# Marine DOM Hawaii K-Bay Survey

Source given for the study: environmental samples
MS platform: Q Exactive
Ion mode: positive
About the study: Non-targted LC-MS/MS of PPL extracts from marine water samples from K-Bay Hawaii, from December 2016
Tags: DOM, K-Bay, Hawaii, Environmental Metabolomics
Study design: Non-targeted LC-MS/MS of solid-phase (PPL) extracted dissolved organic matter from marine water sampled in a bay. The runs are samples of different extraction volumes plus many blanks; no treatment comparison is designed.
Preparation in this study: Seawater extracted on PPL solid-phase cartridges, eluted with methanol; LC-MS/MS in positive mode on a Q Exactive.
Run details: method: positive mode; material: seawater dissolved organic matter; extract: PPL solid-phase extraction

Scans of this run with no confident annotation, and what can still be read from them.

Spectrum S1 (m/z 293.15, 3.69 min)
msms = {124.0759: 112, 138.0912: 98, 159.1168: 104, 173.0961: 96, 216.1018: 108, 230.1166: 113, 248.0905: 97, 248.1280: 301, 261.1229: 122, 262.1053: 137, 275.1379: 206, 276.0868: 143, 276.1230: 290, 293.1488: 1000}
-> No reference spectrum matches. No confident formula. Small ions: 159.1168 C12H15+.

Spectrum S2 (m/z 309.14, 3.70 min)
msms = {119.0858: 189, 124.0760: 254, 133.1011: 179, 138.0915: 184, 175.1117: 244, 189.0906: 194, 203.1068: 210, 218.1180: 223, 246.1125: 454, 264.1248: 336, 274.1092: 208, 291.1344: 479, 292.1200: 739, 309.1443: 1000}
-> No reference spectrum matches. No confident formula. Small ions: 119.0858 C9H11+.

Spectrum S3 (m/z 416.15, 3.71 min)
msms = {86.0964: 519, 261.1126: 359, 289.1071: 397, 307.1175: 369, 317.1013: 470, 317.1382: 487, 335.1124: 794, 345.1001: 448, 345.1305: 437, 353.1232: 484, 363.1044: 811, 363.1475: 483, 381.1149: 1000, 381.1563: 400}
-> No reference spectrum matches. No confident formula. Small ions: 86.0964 C5H12N+. Commonly read as 86.0964 (leucine or isoleucine immonium), though other structures fit.

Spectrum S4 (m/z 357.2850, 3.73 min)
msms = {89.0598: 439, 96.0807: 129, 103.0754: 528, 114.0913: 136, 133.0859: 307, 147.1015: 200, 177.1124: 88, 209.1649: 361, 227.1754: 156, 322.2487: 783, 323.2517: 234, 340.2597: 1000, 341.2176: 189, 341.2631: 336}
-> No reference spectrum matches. No confident formula. Small ions: 96.0807 C6H10N+, 89.0598 C4H9O2+. Commonly read as 89.0598 (polyethylene glycol unit), though other structures fit.

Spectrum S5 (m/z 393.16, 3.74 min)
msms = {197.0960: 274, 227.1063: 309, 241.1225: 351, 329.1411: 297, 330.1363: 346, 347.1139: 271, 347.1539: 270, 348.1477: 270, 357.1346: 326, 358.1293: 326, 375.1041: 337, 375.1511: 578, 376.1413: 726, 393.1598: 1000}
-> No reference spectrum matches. No confident formula.

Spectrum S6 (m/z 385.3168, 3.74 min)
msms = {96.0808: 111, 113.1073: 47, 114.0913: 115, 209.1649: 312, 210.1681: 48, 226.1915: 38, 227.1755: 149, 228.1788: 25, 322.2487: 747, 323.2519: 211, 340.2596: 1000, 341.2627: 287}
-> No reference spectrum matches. No confident formula. Small ions: 96.0808 C6H10N+.

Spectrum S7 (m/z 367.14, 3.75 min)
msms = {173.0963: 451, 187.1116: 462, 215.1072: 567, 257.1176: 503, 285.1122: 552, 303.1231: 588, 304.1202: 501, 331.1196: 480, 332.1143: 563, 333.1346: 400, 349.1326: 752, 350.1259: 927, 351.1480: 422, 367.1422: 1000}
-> Reads as metal adduct ion. Estimated probability 0.52.

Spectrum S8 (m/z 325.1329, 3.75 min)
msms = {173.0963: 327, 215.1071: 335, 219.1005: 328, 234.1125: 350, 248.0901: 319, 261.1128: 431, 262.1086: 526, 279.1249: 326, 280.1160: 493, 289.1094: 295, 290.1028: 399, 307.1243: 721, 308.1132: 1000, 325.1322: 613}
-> Reads as calcium adduct ion (CaC13H23N3O4+). Estimated probability 0.70.
